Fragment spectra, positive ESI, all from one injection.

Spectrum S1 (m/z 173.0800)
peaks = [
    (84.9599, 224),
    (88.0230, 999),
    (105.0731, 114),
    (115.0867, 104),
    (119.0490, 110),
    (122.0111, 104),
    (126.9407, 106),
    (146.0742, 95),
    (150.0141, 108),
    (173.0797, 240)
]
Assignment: Neutral losses: 3 H2O to 119.0490. Low-mass fragments fit 115.0867 C5H11N2O+. Formula: undetermined. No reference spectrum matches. Eluted at 0.9 min.

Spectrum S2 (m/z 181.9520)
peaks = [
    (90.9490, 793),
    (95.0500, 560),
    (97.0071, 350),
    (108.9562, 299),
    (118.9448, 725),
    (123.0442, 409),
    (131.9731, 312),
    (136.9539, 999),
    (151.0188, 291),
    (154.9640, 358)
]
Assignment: Likely inorganic or metal-containing ion. This scan alone may not settle the call. Confidence 0.78. Eluted at 0.9 min.

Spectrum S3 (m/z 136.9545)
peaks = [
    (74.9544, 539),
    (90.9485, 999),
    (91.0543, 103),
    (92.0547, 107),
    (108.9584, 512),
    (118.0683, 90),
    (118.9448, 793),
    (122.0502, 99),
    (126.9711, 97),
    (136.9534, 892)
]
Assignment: Likely inorganic or metal-containing ion. Confidence 0.80. Eluted at 0.9 min.

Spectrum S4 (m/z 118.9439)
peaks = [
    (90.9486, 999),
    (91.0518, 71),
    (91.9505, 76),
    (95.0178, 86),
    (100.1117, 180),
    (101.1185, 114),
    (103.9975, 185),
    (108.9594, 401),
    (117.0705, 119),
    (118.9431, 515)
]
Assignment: Likely inorganic or metal-containing ion. Confidence 0.80. Eluted at 1.0 min.

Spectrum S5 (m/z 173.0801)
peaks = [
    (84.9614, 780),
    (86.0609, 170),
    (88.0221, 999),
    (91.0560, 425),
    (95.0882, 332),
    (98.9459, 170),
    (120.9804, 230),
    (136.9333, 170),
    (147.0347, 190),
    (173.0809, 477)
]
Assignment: Likely inorganic or metal-containing ion. This scan alone may not settle the call. Confidence 0.78. Eluted at 1.0 min.

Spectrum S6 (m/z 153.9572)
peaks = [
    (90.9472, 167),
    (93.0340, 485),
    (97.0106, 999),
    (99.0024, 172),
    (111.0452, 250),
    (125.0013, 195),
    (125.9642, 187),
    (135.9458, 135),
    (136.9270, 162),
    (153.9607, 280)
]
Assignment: Neutral losses: H2O to 135.9458. Formula: undetermined. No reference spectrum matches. Eluted at 1.0 min.

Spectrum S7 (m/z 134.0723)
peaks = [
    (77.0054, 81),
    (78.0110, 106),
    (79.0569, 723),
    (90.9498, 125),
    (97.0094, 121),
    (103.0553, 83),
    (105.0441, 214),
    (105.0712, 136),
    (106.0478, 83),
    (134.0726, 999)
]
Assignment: Likely formula C7H7N3 ([M+H]+, ion C7H8N3+). Eluted at 1.0 min.

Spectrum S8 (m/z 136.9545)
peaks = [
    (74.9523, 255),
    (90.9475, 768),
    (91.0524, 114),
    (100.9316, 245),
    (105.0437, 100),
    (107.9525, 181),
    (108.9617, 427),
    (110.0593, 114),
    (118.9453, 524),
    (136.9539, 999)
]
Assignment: Likely inorganic or metal-containing ion. Confidence 0.80. Eluted at 1.0 min.

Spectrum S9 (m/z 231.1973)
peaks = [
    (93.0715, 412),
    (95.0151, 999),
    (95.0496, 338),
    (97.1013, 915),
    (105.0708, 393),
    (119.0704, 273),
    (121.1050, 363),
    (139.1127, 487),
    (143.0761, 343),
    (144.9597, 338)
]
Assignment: Low-mass fragments fit 119.0704 C5H11O3+, 97.1013 C7H13+. Formula: undetermined. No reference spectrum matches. Eluted at 1.0 min.

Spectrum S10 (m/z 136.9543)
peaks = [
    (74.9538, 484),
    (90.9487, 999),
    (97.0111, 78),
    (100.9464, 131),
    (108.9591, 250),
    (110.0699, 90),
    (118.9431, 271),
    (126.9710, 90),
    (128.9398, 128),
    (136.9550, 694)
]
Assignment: Likely inorganic or metal-containing ion. Confidence 0.80. Eluted at 1.0 min.

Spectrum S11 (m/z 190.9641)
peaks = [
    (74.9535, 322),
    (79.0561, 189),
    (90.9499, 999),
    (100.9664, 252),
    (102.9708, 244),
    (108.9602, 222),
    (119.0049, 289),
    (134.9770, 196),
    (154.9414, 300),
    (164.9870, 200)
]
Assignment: Likely inorganic or metal-containing ion. This scan alone may not settle the call. Confidence 0.78. Eluted at 1.0 min.

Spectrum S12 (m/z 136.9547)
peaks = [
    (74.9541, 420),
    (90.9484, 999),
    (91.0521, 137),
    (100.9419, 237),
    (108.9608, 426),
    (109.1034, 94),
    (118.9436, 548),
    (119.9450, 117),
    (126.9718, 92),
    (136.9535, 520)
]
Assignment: Likely inorganic or metal-containing ion. Confidence 0.80. Eluted at 1.0 min.

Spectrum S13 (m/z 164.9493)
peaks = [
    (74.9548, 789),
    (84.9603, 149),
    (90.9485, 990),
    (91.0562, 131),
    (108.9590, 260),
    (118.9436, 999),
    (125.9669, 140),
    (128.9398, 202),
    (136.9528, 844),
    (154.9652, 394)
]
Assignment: Likely inorganic or metal-containing ion. Confidence 0.80. Eluted at 1.0 min.

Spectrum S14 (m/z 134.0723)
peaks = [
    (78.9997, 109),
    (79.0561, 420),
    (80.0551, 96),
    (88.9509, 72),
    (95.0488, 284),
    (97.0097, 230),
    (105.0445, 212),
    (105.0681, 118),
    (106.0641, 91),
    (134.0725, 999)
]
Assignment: Likely formula C7H7N3 ([M+H]+, ion C7H8N3+). Eluted at 1.0 min.

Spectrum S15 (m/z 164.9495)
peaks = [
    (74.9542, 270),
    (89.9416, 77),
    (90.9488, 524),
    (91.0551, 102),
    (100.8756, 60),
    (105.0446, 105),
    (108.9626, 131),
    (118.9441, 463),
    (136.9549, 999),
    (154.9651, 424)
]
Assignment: Likely inorganic or metal-containing ion. Confidence 0.80. Eluted at 1.0 min.

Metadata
Mass spectrometer: maXis
Run type: blank
Title: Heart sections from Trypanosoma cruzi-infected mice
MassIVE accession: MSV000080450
